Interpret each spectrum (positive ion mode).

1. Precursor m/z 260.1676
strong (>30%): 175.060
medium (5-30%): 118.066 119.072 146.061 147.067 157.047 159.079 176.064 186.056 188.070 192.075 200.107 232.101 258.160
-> Likely formula C16H21NO2 ([M+H]+, ion C16H22NO2+). tR 7.4 min.

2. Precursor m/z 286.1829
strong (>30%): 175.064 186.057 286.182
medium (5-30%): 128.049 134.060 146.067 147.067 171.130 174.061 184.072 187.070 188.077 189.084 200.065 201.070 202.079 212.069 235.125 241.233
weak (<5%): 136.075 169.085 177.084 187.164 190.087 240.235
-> The ion is C18H24NO2+. This scan alone may not settle the call. Some main peaks are unassigned, so the spectrum may be mixed. tR 7.8 min.

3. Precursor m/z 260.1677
strong (>30%): 175.064 176.068
medium (5-30%): 130.064 [C9H8N+] 146.068 147.064 148.074 [C9H10NO+] 158.064 159.075 186.056 187.075 [C12H11O2+ loss of C4H11N] 188.070 [C11H10NO2+ loss of C5H12] 189.072 200.064
-> Tentatively 2-heptyl-3-hydroxy-4(1H)-Quinolone, CCCCCCCc1nc2ccccc2c(O)c1O (C16H21NO2, [M+H]+). (p = 0.68). tR 8.1 min.
Ranked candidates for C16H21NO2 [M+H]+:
  2-heptyl-3-hydroxy-4(1H)-Quinolone, CCCCCCCc1nc2ccccc2c(O)c1O, p=0.68
  not listed, p=0.32

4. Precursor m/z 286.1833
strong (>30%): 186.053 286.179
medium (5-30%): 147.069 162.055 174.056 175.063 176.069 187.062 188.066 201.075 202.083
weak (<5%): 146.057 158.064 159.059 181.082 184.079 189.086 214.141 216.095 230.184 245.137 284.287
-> Reads as calcium adduct ion (CaC17H28N+). (p = 0.73). tR 7.4 min.

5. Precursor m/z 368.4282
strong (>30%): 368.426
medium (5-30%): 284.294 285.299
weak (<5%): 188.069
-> Best ion formula, uncertain: C25H54N+. This scan alone may not settle the call. tR 7.8 min.

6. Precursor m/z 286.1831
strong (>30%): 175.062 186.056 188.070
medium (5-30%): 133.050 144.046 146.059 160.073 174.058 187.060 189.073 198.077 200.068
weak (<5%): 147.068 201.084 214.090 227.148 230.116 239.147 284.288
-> Reads as calcium adduct ion (CaC15H29NNa+). (p = 0.79). tR 7.2 min.

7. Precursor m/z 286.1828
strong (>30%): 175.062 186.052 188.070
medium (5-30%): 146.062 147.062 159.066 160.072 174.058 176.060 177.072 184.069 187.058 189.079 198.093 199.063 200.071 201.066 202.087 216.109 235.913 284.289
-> Reads as calcium adduct ion (CaC17H28N+). (p = 0.81). tR 7.4 min.

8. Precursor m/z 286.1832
strong (>30%): 175.063 186.055 [C11H8NO2+] 286.180 [C18H24NO2+ precursor]
medium (5-30%): 119.072 133.050 146.057 158.091 172.076 [C11H10NO+] 176.064 184.079 186.143 187.057 188.073 200.071 [C12H10NO2+ loss of C6H14] 202.088 [C12H12NO2+ loss of C6H12] 210.112 211.139 228.117 240.163 240.232 272.126 284.205
-> Likely formula C18H23NO2 ([M+H]+, ion C18H24NO2+). Class: Quinolines and derivatives. This scan alone may not settle the call. (p = 0.83). tR 8.1 min.
Ranked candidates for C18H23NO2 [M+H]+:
  1-hydroxy-2-(non-1-en-1-yl)quinolin-4-one, CCCCCCCC=Cc1cc(=O)c2ccccc2n1O, p=0.30
  CCCCCCCC=Cc1[nH]c2ccccc2c(=O)c1O (in silico), p=0.06
  not listed, p=0.64

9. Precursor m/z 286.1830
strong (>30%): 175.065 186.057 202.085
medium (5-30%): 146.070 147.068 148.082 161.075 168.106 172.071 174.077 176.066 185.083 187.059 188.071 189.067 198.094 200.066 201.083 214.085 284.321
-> Reads as calcium adduct ion (CaC17H28N+). (p = 0.81). tR 7.6 min.

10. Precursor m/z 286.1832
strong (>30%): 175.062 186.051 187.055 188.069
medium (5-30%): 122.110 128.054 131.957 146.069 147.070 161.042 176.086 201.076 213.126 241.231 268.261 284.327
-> Best ion formula, uncertain: C18H24NO2+. This scan alone may not settle the call. tR 8.0 min.

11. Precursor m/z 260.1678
strong (>30%): 175.063 260.164 [C16H22NO2+ precursor]
medium (5-30%): 147.068 186.057 188.067 258.152
weak (<5%): 132.045 [C8H6NO+] 146.062 [C9H8NO+] 192.059 200.072
-> Likely formula C16H21NO2 ([M+H]+, ion C16H22NO2+). (p = 0.77). tR 7.9 min.
Ranked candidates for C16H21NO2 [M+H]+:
  2-heptyl-3-hydroxy-4(1H)-Quinolone, CCCCCCCc1nc2ccccc2c(O)c1O, p=0.38
  not listed, p=0.62

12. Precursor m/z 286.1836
strong (>30%): 175.062 186.053 [C11H8NO2+]
medium (5-30%): 98.983 102.088 130.062 140.979 143.060 146.060 [C9H8NO+] 147.067 158.055 162.054 [C9H8NO2+] 172.104 174.057 [C10H8NO2+] 176.073 187.055 188.072 [C11H10NO2+ loss of C7H14] 189.084 197.090 200.076 202.082 228.094 240.241
-> Best ion formula, uncertain: C18H24NO2+. This scan alone may not settle the call. (p = 0.78). tR 7.6 min.

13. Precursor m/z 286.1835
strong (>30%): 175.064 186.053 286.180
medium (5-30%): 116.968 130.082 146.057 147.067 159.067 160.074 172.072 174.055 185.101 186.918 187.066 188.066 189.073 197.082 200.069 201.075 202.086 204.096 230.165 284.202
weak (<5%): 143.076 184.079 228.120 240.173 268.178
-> Best ion formula, uncertain: C18H24NO2+. tR 7.5 min.

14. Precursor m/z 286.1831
strong (>30%): 175.062 186.056 [C11H8NO2+] 286.180 [C18H24NO2+ precursor]
medium (5-30%): 133.050 145.065 [C10H9O+] 146.059 [C9H8NO+] 158.064 159.059 160.066 173.092 174.059 183.173 184.079 185.119 188.072 [C11H10NO2+ loss of C7H14] 189.077 201.082 202.087 [C12H12NO2+ loss of C6H12] 230.194 240.223 269.108 270.186 284.322
-> Best ion formula, uncertain: C18H24NO2+. This scan alone may not settle the call. (p = 0.72). tR 7.7 min.
Ranked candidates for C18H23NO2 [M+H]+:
  1-hydroxy-2-(non-1-en-1-yl)quinolin-4-one, CCCCCCCC=Cc1cc(=O)c2ccccc2n1O, p=0.09
  CCCCCC=CCc1c(C)c(O)c2ccccc2[n+]1[O-], p=0.04
  not listed, p=0.87

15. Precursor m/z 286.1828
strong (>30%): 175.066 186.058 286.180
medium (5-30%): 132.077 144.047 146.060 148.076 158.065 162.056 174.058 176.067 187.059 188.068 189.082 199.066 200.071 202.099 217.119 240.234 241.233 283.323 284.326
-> Best ion formula, uncertain: C18H24NO2+. This scan alone may not settle the call. tR 8.2 min.

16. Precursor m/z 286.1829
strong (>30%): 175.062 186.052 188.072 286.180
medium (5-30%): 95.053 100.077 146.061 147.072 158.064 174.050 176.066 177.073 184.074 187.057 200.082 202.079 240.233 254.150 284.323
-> Best ion formula, uncertain: C18H24NO2+. This scan alone may not settle the call. tR 8.1 min.

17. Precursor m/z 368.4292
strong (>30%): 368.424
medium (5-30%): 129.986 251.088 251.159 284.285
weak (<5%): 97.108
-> Best ion formula, uncertain: C25H54N+. This scan alone may not settle the call. tR 7.7 min.

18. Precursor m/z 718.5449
strong (>30%): 577.524 [C37H69O4+] 578.519
medium (5-30%): 93.070 [C7H9+] 125.136 135.117 [C10H15+] 164.025 193.165 239.236 [C16H31O+] 265.251 [C18H33O+] 282.277 [C18H36NO+] 283.290 288.203 303.262 308.288 313.275 [C19H37O3+] 314.282 321.286 339.291 [C21H39O3+] 340.296 381.327 417.221 436.295 480.375 575.520 579.505 [C33H72O5P+] 580.547 631.521 715.661
-> Best ion formula, uncertain: C39H77NO8P+. Class: Glycerophospholipids. (p = 0.83). tR 7.2 min.

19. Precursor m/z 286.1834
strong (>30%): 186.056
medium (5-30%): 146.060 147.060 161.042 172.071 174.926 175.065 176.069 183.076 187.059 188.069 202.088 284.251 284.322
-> Reads as calcium adduct ion (CaC15H29NNa+). (p = 0.79). tR 7.9 min.

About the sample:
Organism or sample type: Pseudomonas aeruginosa
MS platform: microTOF LC
Strain: PA14
Extract: ethyl acetate/methanol
Genotype: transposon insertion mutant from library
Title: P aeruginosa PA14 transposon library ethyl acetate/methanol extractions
Keywords: proteomics
Accession: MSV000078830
